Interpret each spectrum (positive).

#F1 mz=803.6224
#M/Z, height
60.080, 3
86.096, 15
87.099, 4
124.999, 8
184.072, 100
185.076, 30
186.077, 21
Best ion formula, uncertain: C44H88N2O8P+. Another ion of the same compound would help confirm this. Confidence 0.79. Eluted at 999 s.
Assigned peaks: 184.072: C5H15NO4P+ | 124.999: C2H6O4P+ | 86.096: C5H12N+

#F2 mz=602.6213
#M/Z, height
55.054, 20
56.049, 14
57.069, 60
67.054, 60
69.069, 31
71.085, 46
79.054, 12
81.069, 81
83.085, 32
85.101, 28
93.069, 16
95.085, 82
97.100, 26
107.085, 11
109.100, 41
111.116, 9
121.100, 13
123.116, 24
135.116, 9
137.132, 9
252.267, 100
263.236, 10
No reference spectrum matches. Tentative formulas, best first: C41H80NO+ 0.79. If C41H80NO+: assigned ions: 263.236 C18H31O+, 252.267 C17H34N+, 137.132 C10H17+, 135.116 C10H15+, 123.116 C9H15+, 121.100 C9H13+, 111.116 C8H15+, 109.100 C8H13+, 107.085 C8H11+, 97.100 C7H13+, 95.085 C7H11+, 93.069 C7H9+, 85.101 C6H13+, 83.085 C6H11+, 81.069 C6H9+, 79.054 C6H7+, 71.085 C5H11+, 69.069 C5H9+, 67.054 C5H7+, 57.069 C4H9+, 56.049 C3H6N+, 55.054 C4H7+. Eluted at 1001 s.

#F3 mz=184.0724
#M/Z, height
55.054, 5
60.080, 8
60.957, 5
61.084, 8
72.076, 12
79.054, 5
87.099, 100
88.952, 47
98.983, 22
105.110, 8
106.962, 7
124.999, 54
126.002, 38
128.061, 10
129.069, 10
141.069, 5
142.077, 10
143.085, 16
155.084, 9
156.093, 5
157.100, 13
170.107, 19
Composition C5H15NO4P+; not identified further. May be an in-source fragment. Much of the strong signal is not assigned to this ion. Eluted at 980 s.

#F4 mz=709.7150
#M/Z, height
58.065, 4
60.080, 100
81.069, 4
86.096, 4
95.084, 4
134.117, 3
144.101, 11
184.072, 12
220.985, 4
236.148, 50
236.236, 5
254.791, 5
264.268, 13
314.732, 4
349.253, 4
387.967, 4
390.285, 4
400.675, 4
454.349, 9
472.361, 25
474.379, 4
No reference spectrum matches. No confident formula. Fragments with one fitting formula: 144.101 C7H14NO2+, 60.080 C3H10N+. Eluted at 996 s.

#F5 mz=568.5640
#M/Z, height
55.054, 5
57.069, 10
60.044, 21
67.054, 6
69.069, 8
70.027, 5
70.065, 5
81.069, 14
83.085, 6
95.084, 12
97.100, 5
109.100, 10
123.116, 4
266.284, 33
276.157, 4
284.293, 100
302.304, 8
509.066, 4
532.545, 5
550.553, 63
Probably Cer 36:0;O2, C36H73NO3, as [M+H]+. Confidence 0.80. Eluted at 976 s.
Assigned peaks: 550.553: C36H72NO2+ loss of H2O | 302.304: C18H40NO2+ | 284.293: C18H38NO+ | 123.116: C9H15+ | 109.100: C8H13+ | 97.100: C7H13+ | 95.084: C7H11+ | 83.085: C6H11+ | 81.069: C6H9+ | 70.065: C4H8N+ | 69.069: C5H9+ | 67.054: C5H7+ | 60.044: C2H6NO+ | 57.069: C4H9+ | 55.054: C4H7+

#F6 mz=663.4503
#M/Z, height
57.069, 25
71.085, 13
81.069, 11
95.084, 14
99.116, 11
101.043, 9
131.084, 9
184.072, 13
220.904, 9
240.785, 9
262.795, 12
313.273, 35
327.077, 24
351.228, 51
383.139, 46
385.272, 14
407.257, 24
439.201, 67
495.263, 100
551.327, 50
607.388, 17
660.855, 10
Likely Tris(2,4-di-tert-butylphenyl)phosphate, CC(C)(C)c1ccc(OP(=O)(Oc2ccc(C(C)(C)C)cc2C(C)(C)C)Oc2ccc(C(C)(C)C)cc2C(C)(C)C)c(C(C)(C)C)c1 (C42H63O4P, [M+H]+). Likely class: Organic phosphoric acids and derivatives. Confidence 0.74. Eluted at 992 s.
Chance of each structure for C42H63O4P [M+H]+: Tris(2,4-di-tert-butylphenyl)phosphate, CC(C)(C)c1ccc(OP(=O)(Oc2ccc(C(C)(C)C)cc2C(C)(C)C)Oc2ccc(C(C)(C)C)cc2C(C)(C)C)c(C(C)(C)C)c1 (0.74) | tris(3,5-ditert-butylphenyl) phosphate, CC(C)(C)c1cc(OP(=O)(Oc2cc(C(C)(C)C)cc(C(C)(C)C)c2)Oc2cc(C(C)(C)C)cc(C(C)(C)C)c2)cc(C(C)(C)C)c1 (0.05) | not listed (0.21)
Assigned peaks: 607.388: C38H56O4P+ loss of C4H8 | 495.263: C30H40O4P+ | 439.201: C26H32O4P+ | 383.139: C22H24O4P+ | 131.084: C10H11+ | 99.116: C7H15+ | 95.084: C7H11+ | 81.069: C6H9+ | 71.085: C5H11+ | 57.069: C4H9+ (*C(C)(C)C)

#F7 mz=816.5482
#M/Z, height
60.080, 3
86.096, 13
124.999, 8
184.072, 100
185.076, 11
Best ion formula, uncertain: C45H80NNaO8P+. Another ion of the same compound would help confirm this. Confidence 0.75. Eluted at 977 s.
Assigned peaks: 86.096: C5H12N+

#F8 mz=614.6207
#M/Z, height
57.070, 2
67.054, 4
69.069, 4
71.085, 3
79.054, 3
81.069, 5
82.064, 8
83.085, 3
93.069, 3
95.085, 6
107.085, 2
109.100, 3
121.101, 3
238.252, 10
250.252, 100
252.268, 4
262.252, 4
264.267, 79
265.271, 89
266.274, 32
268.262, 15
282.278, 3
Best ion formula, uncertain: C42H80NO+. Confidence 0.78. Eluted at 999 s.
Assigned peaks: 268.262: C17H34NO+ | 264.267: C18H34N+ | 250.252: C17H32N+ | 238.252: C16H32N+ | 95.085: C7H11+ | 82.064: C5H8N+ | 81.069: C6H9+ | 69.069: C5H9+

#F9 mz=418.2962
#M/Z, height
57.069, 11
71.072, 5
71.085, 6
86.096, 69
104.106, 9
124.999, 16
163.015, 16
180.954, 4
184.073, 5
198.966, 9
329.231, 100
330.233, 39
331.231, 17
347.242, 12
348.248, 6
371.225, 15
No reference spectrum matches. No confident formula. Fragments with one fitting formula: 104.106 C5H14NO+, 86.096 C5H12N+, 71.085 C5H11+, 57.069 C4H9+. Eluted at 967 s.

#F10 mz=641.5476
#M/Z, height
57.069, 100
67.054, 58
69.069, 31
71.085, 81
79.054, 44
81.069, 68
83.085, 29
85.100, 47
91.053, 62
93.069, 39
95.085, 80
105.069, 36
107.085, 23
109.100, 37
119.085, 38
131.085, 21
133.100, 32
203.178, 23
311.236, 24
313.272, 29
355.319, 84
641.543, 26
Best ion formula, uncertain: C42H73O4+. Eluted at 991 s.
Assigned peaks: 641.543: C42H73O4+ (precursor) | 355.319: C22H43O3+ | 313.272: C19H37O3+ | 311.236: C22H31O+ | 203.178: C15H23+ | 133.100: C10H13+ | 131.085: C10H11+ | 119.085: C9H11+ | 109.100: C8H13+ | 107.085: C8H11+ | 105.069: C8H9+ | 95.085: C7H11+ | 93.069: C7H9+ | 91.053: C7H7+ | 85.100: C6H13+ | 83.085: C6H11+ | 81.069: C6H9+ | 79.054: C6H7+ | 71.085: C5H11+ | 69.069: C5H9+ | 67.054: C5H7+ | 57.069: C4H9+

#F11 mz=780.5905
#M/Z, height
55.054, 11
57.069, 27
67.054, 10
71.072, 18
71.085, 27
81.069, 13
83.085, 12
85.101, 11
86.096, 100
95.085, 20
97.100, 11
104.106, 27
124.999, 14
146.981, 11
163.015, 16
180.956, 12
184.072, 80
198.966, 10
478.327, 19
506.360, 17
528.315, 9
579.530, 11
Best ion formula, uncertain: C45H83NO7P+. A better scan would help confirm this. Confidence 0.66. Eluted at 994 s.
Assigned peaks: 579.530: C37H71O4+ | 478.327: C24H49NO6P+ | 184.072: C5H15NO4P+ | 163.015: C5H8O4P+ | 124.999: C2H6O4P+ | 104.106: C5H14NO+ | 97.100: C7H13+ | 95.085: C7H11+ | 86.096: C5H12N+ | 85.101: C6H13+ | 83.085: C6H11+ | 81.069: C6H9+ | 71.085: C5H11+ | 67.054: C5H7+ | 57.069: C4H9+ | 55.054: C4H7+

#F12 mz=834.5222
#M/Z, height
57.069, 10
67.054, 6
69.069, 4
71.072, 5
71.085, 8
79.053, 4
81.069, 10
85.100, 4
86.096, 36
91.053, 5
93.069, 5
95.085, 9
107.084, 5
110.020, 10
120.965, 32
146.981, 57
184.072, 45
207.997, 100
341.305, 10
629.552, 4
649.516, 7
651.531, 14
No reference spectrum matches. No confident formula. Fragments with one fitting formula: 95.085 C7H11+, 86.096 C5H12N+, 81.069 C6H9+, 71.085 C5H11+, 67.054 C5H7+, 57.069 C4H9+. Eluted at 977 s.

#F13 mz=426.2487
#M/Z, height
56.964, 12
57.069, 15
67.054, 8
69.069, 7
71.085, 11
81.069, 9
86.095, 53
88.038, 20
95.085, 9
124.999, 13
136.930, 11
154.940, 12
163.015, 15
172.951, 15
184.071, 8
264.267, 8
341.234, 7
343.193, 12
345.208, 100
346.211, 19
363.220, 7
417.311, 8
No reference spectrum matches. No confident formula. Fragments with one fitting formula: 95.085 C7H11+, 88.038 C3H6NO2+, 86.095 C5H12N+, 81.069 C6H9+, 71.085 C5H11+, 69.069 C5H9+, 67.054 C5H7+, 57.069 C4H9+. Eluted at 982 s.

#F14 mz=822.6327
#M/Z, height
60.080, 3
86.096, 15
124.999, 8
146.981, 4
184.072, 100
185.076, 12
Probably PC O-40:5, C48H88NO7P, as [M+H]+. Confidence 0.89. Eluted at 1004 s.
Assigned peaks: 184.072: C5H15NO4P+ | 124.999: C2H6O4P+ | 86.096: C5H12N+

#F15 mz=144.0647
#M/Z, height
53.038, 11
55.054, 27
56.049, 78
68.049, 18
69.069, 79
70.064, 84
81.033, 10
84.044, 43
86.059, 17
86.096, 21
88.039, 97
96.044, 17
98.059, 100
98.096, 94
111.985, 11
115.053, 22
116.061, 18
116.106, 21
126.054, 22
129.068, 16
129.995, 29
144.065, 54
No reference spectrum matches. No confident formula. Mass differences fit H2O to 126.054, CH2O2 to 98.059, C2H4O2 to 84.044, C2H2O3 to 70.064. Fragments with one fitting formula: 126.054 C6H8NO2+, 98.059 C5H8NO+, 96.044 C5H6NO+, 88.039 C3H6NO2+, 86.059 C4H8NO+, 84.044 C4H6NO+, 81.033 C5H5O+, 70.064 C4H8N+, 69.069 C5H9+, 68.049 C4H6N+, 56.049 C3H6N+, 55.054 C4H7+, 53.038 C4H5+. Eluted at 1002 s.

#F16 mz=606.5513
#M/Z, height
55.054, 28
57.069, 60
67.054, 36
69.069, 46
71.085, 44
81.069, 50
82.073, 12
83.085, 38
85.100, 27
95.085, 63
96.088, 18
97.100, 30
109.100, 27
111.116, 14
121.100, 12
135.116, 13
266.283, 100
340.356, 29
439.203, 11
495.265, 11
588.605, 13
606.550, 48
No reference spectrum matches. No confident formula. Fragments with one fitting formula: 135.116 C10H15+, 121.100 C9H13+, 111.116 C8H15+, 109.100 C8H13+, 97.100 C7H13+, 95.085 C7H11+, 85.100 C6H13+, 83.085 C6H11+, 81.069 C6H9+, 71.085 C5H11+, 69.069 C5H9+, 67.054 C5H7+, 57.069 C4H9+, 55.054 C4H7+. Eluted at 996 s.

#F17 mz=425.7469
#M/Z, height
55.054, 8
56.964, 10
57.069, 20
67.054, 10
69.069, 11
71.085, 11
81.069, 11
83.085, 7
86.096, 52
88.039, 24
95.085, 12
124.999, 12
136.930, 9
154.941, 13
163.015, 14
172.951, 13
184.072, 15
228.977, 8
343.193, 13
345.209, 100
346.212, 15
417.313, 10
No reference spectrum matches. No confident formula. Fragments with one fitting formula: 95.085 C7H11+, 88.039 C3H6NO2+, 86.096 C5H12N+, 83.085 C6H11+, 81.069 C6H9+, 71.085 C5H11+, 69.069 C5H9+, 67.054 C5H7+, 57.069 C4H9+, 55.054 C4H7+. Eluted at 978 s.

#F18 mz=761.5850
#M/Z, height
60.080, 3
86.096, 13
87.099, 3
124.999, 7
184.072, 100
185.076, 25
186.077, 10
Probably PC 34:1, C42H82NO8P, as [M+H]+. The selected precursor is its M+1 isotope peak. Confidence 0.87. Eluted at 984 s.

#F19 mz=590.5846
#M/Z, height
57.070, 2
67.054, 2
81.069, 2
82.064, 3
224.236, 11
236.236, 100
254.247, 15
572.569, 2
Tentatively the lipid Cer 39:1;O2 (C39H77NO3, [M+H-H2O]+). Confidence 0.53. Eluted at 986 s.
Assigned peaks: 254.247: C16H32NO+ | 236.236: C16H30N+ | 224.236: C15H30N+

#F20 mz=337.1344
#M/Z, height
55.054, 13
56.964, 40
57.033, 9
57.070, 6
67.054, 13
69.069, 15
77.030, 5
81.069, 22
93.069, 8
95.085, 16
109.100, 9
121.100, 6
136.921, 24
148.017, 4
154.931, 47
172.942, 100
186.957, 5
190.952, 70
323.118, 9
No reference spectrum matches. No confident formula. Fragments with one fitting formula: 121.100 C9H13+, 109.100 C8H13+, 95.085 C7H11+, 93.069 C7H9+, 81.069 C6H9+, 69.069 C5H9+, 67.054 C5H7+, 57.070 C4H9+, 57.033 C3H5O+, 55.054 C4H7+. Eluted at 975 s.

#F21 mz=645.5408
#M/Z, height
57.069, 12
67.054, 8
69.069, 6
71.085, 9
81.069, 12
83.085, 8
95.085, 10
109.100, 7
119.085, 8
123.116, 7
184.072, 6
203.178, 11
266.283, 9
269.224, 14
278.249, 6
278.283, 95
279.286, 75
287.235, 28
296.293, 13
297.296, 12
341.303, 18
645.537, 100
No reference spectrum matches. No confident formula. Fragments with one fitting formula: 123.116 C9H15+, 119.085 C9H11+, 109.100 C8H13+, 95.085 C7H11+, 83.085 C6H11+, 81.069 C6H9+, 71.085 C5H11+, 69.069 C5H9+, 67.054 C5H7+, 57.069 C4H9+. Eluted at 1002 s.

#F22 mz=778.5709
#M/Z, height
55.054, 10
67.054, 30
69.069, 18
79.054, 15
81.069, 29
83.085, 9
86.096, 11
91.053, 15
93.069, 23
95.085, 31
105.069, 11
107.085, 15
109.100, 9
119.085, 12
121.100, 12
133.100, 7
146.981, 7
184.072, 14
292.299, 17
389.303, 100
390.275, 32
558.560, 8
Best ion formula, uncertain: C45H81NO7P+. Likely class: Glycerophospholipids. Confidence 0.86. Eluted at 982 s.
Assigned peaks: 389.303: C25H41O3+ | 292.299: C20H38N+ | 184.072: C5H15NO4P+ | 133.100: C10H13+ | 121.100: C9H13+ | 119.085: C9H11+ | 109.100: C8H13+ | 107.085: C8H11+ | 105.069: C8H9+ | 95.085: C7H11+ | 93.069: C7H9+ | 91.053: C7H7+ | 86.096: C5H12N+ | 83.085: C6H11+ | 81.069: C6H9+ | 79.054: C6H7+ | 69.069: C5H9+ | 67.054: C5H7+ | 55.054: C4H7+

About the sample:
Acquired on: Orbitrap Fusion Lumos
Run type: blank
Method: C18 HSS T3, positive mode
Study: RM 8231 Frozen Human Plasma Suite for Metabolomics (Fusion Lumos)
